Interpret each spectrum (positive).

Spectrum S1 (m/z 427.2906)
(81.070 | 16) <C6H9+> / (83.049 | 100) <C5H7O+> / (85.065 | 8) <C5H9O+>
(87.044 | 15) <C4H7O2+> / (99.044 | 7) <C5H7O2+> / (101.060 | 12) <C5H9O2+>
(127.075 | 39) <C7H11O2+> / (129.091 | 14) <C7H13O2+> / (141.091 | 26) <C8H13O2+>
(159.102 | 8) <C8H15O3+>
Likely formula C20H42O9 ([M+H]+, ion C20H43O9+). Estimated probability 0.80. It comes off at 2.9 min.
Chance of each structure for C20H42O9 [M+H]+: 0.44 CC(O)COCC(COCC(C)O)(COCC(C)O)COCC(C)OCC(C)O; 0.18 CC(O)COCC(CO)(COCC(C)OCC(C)O)COCC(C)OCC(C)O; 0.38 not listed

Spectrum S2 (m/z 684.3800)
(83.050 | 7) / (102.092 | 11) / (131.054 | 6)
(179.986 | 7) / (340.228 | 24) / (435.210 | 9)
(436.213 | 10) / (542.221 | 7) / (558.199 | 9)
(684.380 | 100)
Low-mass fragments fit 102.092 C5H12NO+, 83.050 C5H7O+. Formula: undetermined. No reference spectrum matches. It comes off at 3.4 min.

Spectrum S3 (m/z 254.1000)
(87.044 | 65) <C4H7O2+> / (101.060 | 9) <C5H9O2+> / (172.097 | 100) <C8H14NO3+>
(186.113 | 19) <C9H16NO3+> / (194.079 | 4) / (254.099 | 10) <precursor>
Tentatively 2-[acetyl(2-acetyloxyethyl)amino]ethyl acetate, CC(=O)OCCN(CCOC(C)=O)C(C)=O (C10H17NO5, [M+Na]+). Estimated probability 0.65. It comes off at 3.9 min.
Chance of each structure for C10H17NO5 [M+Na]+: 0.65 2-[acetyl(2-acetyloxyethyl)amino]ethyl acetate, CC(=O)OCCN(CCOC(C)=O)C(C)=O; 0.35 not listed

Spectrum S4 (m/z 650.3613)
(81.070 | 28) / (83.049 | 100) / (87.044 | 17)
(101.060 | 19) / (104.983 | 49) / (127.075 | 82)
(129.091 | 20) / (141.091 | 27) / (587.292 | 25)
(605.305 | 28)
Losses from the precursor: C2H7N to 605.305. Low-mass fragments fit 87.044 C4H7O2+, 81.070 C6H9+. Formula: undetermined. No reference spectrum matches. It comes off at 3.6 min.

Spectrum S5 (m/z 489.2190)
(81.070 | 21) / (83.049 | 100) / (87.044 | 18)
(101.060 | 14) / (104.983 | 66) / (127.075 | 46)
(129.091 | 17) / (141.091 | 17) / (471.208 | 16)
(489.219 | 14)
Losses from the precursor: H2O to 471.208. Ranked ion formulas (unconfirmed): C20H41O9S2+ (100% of fragment height); C20H33N4O10+ (97% of fragment height). If right, neutral C20H40O9S2, [M+H]+. If C20H41O9S2+: fragments: 471.208 C20H39O8S2+, 141.091 C8H13O2+, 129.091 C7H13O2+, 127.075 C7H11O2+, 101.060 C5H9O2+, 87.044 C4H7O2+, 83.049 C5H7O+, 81.070 C6H9+. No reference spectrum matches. It comes off at 3.1 min.

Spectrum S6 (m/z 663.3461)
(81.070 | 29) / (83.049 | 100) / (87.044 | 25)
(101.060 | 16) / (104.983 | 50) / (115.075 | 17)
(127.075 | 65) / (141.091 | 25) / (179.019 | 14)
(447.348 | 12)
Low-mass fragments fit 87.044 C4H7O2+, 81.070 C6H9+. Ranked ion formulas (unconfirmed): C39H52O7P+ (97% of fragment height). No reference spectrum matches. It comes off at 3.9 min.

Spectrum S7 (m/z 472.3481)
(81.070 | 16) <C6H9+> / (83.049 | 100) <C5H7O+> / (87.044 | 26) <C4H7O2+>
(101.060 | 15) <C5H9O2+> / (127.075 | 60) <C7H11O2+> / (129.091 | 20) <C7H13O2+>
(141.091 | 28) <C8H13O2+> / (159.102 | 20) <C8H15O3+> / (293.195 | 15)
(427.290 | 40) <C20H43O9+>
Tentative composition C22H50NO9+. Estimated probability 0.56. It comes off at 3.0 min.

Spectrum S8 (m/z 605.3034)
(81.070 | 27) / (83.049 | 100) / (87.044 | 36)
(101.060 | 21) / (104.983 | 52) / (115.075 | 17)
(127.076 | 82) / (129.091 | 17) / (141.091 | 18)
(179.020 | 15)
Ranked ion formulas (unconfirmed): C25H49O16+ (96% of fragment height). If right, neutral C25H48O16, [M+H]+. If C25H49O16+: peaks explained: 179.020 C5H7O7+, 141.091 C8H13O2+, 129.091 C7H13O2+, 127.076 C7H11O2+, 115.075 C6H11O2+, 104.983 C2HO5+, 101.060 C5H9O2+, 87.044 C4H7O2+, 83.049 C5H7O+, 81.070 C6H9+. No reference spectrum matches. It comes off at 3.8 min.

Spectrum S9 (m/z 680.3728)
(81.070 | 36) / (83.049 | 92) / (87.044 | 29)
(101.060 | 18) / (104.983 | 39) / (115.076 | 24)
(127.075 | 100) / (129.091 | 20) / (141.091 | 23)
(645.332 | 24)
Low-mass fragments fit 115.076 C6H11O2+, 87.044 C4H7O2+, 81.070 C6H9+. Formula: undetermined. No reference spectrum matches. It comes off at 4.1 min.

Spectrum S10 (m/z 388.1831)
(89.006 | 10) <C3H5OS+> / (104.983 | 100) / (115.075 | 20) <C6H11O2+>
(117.091 | 38) <C6H13O2+> / (122.993 | 7) / (161.009 | 9) <C6H9OS2+>
(179.020 | 18) <C6H11O2S2+> / (193.144 | 9) <C9H21O4+> / (353.146 | 81) <C15H29O5S2+>
(371.156 | 40) <C15H31O6S2+>
Likely formula C15H30O6S2 ([M+NH4]+, ion C15H34NO6S2+). Estimated probability 0.90. It comes off at 3.2 min.

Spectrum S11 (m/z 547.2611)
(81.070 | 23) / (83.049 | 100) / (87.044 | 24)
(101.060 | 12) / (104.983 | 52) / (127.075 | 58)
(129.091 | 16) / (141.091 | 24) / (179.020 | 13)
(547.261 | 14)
Ranked ion formulas (unconfirmed): C22H43O15+ (94% of fragment height); C23H39N4O11+ (97% of fragment height). If right, neutral C22H42O15, [M+H]+. If C22H43O15+: peaks explained: 179.020 C5H7O7+, 141.091 C8H13O2+, 129.091 C7H13O2+, 127.075 C7H11O2+, 104.983 C2HO5+, 101.060 C5H9O2+, 87.044 C4H7O2+, 83.049 C5H7O+, 81.070 C6H9+. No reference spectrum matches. It comes off at 3.3 min.

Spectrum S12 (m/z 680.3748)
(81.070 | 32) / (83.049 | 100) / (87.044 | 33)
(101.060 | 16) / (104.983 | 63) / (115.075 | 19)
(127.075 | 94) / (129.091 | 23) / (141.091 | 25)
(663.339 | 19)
Low-mass fragments fit 87.044 C4H7O2+, 81.070 C6H9+. Formula: undetermined. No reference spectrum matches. It comes off at 3.9 min.

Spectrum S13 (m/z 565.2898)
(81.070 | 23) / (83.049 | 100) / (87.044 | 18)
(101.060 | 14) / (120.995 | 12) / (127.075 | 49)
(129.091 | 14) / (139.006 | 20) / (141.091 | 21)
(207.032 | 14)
Low-mass fragments fit 87.044 C4H7O2+, 81.070 C6H9+. Formula: undetermined. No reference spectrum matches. It comes off at 2.7 min.

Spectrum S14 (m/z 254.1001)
(87.044 | 63) <C4H7O2+> / (101.060 | 15) <C5H9O2+> / (144.096 | 2)
(158.081 | 3) / (172.097 | 100) <C8H14NO3+> / (186.113 | 17) <C9H16NO3+>
(194.079 | 4) <C8H13NNaO3+> / (254.100 | 16) <precursor>
Tentatively 2-[acetyl(2-acetyloxyethyl)amino]ethyl acetate, CC(=O)OCCN(CCOC(C)=O)C(C)=O (C10H17NO5, [M+Na]+). Estimated probability 0.65. It comes off at 3.6 min.
Chance of each structure for C10H17NO5 [M+Na]+: 0.65 2-[acetyl(2-acetyloxyethyl)amino]ethyl acetate, CC(=O)OCCN(CCOC(C)=O)C(C)=O; 0.35 not listed

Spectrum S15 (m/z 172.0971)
(86.060 | 3) / (87.044 | 100) <C4H7O2+> / (89.940 | 3)
(101.060 | 4) <C5H9O2+> / (130.967 | 5) / (148.977 | 11)
(172.097 | 24) <precursor>
Tentative composition C8H14NO3+. May be an in-source fragment. Estimated probability 0.79. It comes off at 3.5 min.

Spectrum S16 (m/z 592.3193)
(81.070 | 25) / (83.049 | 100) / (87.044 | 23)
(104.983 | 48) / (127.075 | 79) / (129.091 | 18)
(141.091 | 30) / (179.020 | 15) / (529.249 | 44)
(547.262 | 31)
Losses from the precursor: C2H7N to 547.262. Low-mass fragments fit 87.044 C4H7O2+, 81.070 C6H9+. Formula: undetermined. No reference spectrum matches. It comes off at 3.3 min.

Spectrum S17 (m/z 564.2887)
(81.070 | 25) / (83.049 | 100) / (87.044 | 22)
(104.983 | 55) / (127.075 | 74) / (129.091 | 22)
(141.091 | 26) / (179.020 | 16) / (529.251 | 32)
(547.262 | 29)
Losses from the precursor: NH3 to 547.262, H2O + NH3 to 529.251. Low-mass fragments fit 87.044 C4H7O2+, 81.070 C6H9+. Ranked ion formulas (unconfirmed): C26H43N3NaO9+ (97% of fragment height). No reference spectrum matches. It comes off at 3.3 min.

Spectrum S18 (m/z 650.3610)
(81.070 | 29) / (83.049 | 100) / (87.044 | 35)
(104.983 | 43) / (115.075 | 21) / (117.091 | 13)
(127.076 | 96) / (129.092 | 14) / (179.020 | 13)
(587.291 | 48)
Low-mass fragments fit 129.092 C7H13O2+, 87.044 C4H7O2+, 81.070 C6H9+. Formula: undetermined. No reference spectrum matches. It comes off at 3.8 min.

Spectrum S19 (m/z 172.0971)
(86.060 | 4) / (87.044 | 100) <C4H7O2+> / (101.060 | 4)
(130.966 | 4) / (148.977 | 11) / (172.097 | 21) <precursor>
Composition C8H14NO3+; not identified further. A better scan would help confirm this. Estimated probability 0.97. It comes off at 3.8 min.

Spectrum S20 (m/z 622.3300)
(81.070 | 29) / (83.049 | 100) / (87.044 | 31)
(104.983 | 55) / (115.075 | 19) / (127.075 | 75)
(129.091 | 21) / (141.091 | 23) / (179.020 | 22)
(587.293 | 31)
Losses from the precursor: H2O + NH3 to 587.293. Low-mass fragments fit 87.044 C4H7O2+, 81.070 C6H9+. Ranked ion formulas (unconfirmed): C25H52NO16+ (97% of fragment height); C31H48N3O10+ (96% of fragment height). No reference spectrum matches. It comes off at 3.8 min.

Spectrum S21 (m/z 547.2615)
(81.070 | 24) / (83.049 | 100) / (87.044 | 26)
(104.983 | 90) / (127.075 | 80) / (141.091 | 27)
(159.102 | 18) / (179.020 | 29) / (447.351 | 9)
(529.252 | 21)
Losses from the precursor: H2O to 529.252. Ranked ion formulas (unconfirmed): C22H43O15+ (97% of fragment height); C23H39N4O11+ (97% of fragment height). If right, neutral C22H42O15, [M+H]+. If C22H43O15+: main product ions: 529.252 C22H41O14+, 179.020 C5H7O7+, 159.102 C8H15O3+, 141.091 C8H13O2+, 127.075 C7H11O2+, 104.983 C2HO5+, 87.044 C4H7O2+, 83.049 C5H7O+, 81.070 C6H9+. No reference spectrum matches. It comes off at 3.5 min.

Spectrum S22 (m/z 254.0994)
(87.044 | 54) <C4H7O2+> / (101.060 | 10) <C5H9O2+> / (172.097 | 100) <C8H14NO3+>
(186.113 | 13) <C9H16NO3+> / (194.080 | 3) / (206.797 | 3)
(254.100 | 21) <precursor>
Tentatively 2-[acetyl(2-acetyloxyethyl)amino]ethyl acetate, CC(=O)OCCN(CCOC(C)=O)C(C)=O (C10H17NO5, [M+Na]+). Likely class: Carboxylic acids and derivatives. Estimated probability 0.65. It comes off at 3.5 min.
Chance of each structure for C10H17NO5 [M+Na]+: 0.65 2-[acetyl(2-acetyloxyethyl)amino]ethyl acetate, CC(=O)OCCN(CCOC(C)=O)C(C)=O; 0.35 not listed

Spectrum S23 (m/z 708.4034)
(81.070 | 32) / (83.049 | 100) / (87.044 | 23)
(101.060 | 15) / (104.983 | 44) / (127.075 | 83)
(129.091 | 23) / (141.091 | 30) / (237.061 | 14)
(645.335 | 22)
Low-mass fragments fit 87.044 C4H7O2+, 81.070 C6H9+. Formula: undetermined. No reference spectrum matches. It comes off at 4.0 min.

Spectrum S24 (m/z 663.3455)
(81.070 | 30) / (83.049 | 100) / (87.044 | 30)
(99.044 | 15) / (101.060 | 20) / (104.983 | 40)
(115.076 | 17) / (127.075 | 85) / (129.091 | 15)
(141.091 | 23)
Low-mass fragments fit 87.044 C4H7O2+, 81.070 C6H9+. Formula: undetermined. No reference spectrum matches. It comes off at 4.1 min.

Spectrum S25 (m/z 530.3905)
(81.070 | 26) <C6H9+> / (83.049 | 100) <C5H7O+> / (87.044 | 25) <C4H7O2+>
(101.060 | 14) <C5H9O2+> / (117.091 | 17) <C6H13O2+> / (127.076 | 88) <C7H11O2+>
(129.091 | 26) <C7H13O2+> / (141.091 | 28) <C8H13O2+> / (159.102 | 19) <C8H15O3+>
(485.333 | 44) <C23H49O10+>
Likely formula C25H52O10 ([M+NH4]+, ion C25H56NO10+). Estimated probability 0.78. It comes off at 3.2 min.

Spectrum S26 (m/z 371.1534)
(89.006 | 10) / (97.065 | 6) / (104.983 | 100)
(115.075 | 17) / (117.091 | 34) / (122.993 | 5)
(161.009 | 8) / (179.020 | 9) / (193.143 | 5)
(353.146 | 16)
Ranked ion formulas (unconfirmed): C14H27O11+ (87% of fragment height). If right, neutral C14H26O11, [M+H]+. If C14H27O11+: main product ions: 353.146 C14H25O10+, 193.143 C9H21O4+, 179.020 C5H7O7+, 122.993 C2H3O6+, 117.091 C6H13O2+, 115.075 C6H11O2+, 104.983 C2HO5+, 97.065 C6H9O+. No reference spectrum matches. It comes off at 3.2 min.

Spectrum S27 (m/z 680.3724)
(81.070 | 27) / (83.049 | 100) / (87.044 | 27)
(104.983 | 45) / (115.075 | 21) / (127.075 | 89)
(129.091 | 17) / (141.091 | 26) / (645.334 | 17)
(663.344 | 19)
Losses from the precursor: NH3 to 663.344, H2O + NH3 to 645.334. Low-mass fragments fit 87.044 C4H7O2+, 81.070 C6H9+. Ranked ion formulas (unconfirmed): C28H58NO17+ (100% of fragment height). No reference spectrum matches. It comes off at 3.9 min.

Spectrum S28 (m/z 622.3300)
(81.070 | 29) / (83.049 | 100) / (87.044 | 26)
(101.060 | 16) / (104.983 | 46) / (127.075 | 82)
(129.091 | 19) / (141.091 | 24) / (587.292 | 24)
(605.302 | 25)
Losses from the precursor: NH3 to 605.302, H2O + NH3 to 587.292. Low-mass fragments fit 87.044 C4H7O2+, 81.070 C6H9+. Ranked ion formulas (unconfirmed): C25H52NO16+ (100% of fragment height). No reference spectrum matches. It comes off at 3.7 min.

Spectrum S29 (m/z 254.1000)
(86.060 | 2) / (87.044 | 57) <C4H7O2+> / (101.060 | 9) <C5H9O2+>
(158.081 | 2) / (172.097 | 100) <C8H14NO3+> / (186.113 | 15) <C9H16NO3+>
(194.079 | 3) / (254.101 | 19) <precursor>
Tentatively 2-[acetyl(2-acetyloxyethyl)amino]ethyl acetate, CC(=O)OCCN(CCOC(C)=O)C(C)=O (C10H17NO5, [M+Na]+). Estimated probability 0.65. It comes off at 4.0 min.
Chance of each structure for C10H17NO5 [M+Na]+: 0.65 2-[acetyl(2-acetyloxyethyl)amino]ethyl acetate, CC(=O)OCCN(CCOC(C)=O)C(C)=O; 0.35 not listed

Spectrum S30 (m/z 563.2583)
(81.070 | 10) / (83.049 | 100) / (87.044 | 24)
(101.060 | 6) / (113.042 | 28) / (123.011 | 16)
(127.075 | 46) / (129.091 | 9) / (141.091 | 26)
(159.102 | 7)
Low-mass fragments fit 159.102 C8H15O3+, 101.060 C5H9O2+, 87.044 C4H7O2+, 81.070 C6H9+. Formula: undetermined. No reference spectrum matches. It comes off at 2.9 min.

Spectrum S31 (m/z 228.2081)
(156.138 | 100) <C9H18NO+> / (162.945 | 23) / (183.149 | 91) <C10H19N2O+>
Tentative composition C12H26N3O+. A better scan would help confirm this. Estimated probability 0.67. It comes off at 3.1 min.

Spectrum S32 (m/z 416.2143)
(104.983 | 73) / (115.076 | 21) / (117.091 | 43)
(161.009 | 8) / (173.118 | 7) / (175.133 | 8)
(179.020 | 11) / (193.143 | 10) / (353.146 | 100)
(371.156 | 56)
Losses from the precursor: C2H7N to 371.156. Ranked ion formulas (unconfirmed): C16H34NO11+ (84% of fragment height). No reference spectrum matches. It comes off at 3.3 min.

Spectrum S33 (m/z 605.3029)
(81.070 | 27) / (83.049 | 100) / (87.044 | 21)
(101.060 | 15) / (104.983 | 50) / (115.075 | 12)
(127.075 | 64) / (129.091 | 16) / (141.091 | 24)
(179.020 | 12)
Ranked ion formulas (unconfirmed): C25H49O16+ (97% of fragment height). If right, neutral C25H48O16, [M+H]+. If C25H49O16+: fragments: 179.020 C5H7O7+, 141.091 C8H13O2+, 129.091 C7H13O2+, 127.075 C7H11O2+, 115.075 C6H11O2+, 104.983 C2HO5+, 101.060 C5H9O2+, 87.044 C4H7O2+, 83.049 C5H7O+, 81.070 C6H9+. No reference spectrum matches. It comes off at 3.6 min.

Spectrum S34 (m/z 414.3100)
(81.070 | 10) <C6H9+> / (83.049 | 100) <C5H7O+> / (87.044 | 22) <C4H7O2+>
(101.060 | 16) <C5H9O2+> / (127.075 | 37) <C7H11O2+> / (129.091 | 19) <C7H13O2+>
(141.091 | 32) <C8H13O2+> / (159.102 | 17) <C8H15O3+> / (235.154 | 14)
(369.249 | 35) <C17H37O8+>
Tentative composition C19H44NO8+. Estimated probability 0.59. It comes off at 2.6 min.

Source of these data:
MS platform: Q-Exactive
Sample: run type: blank
Data set: Corn Time Laps II
Repository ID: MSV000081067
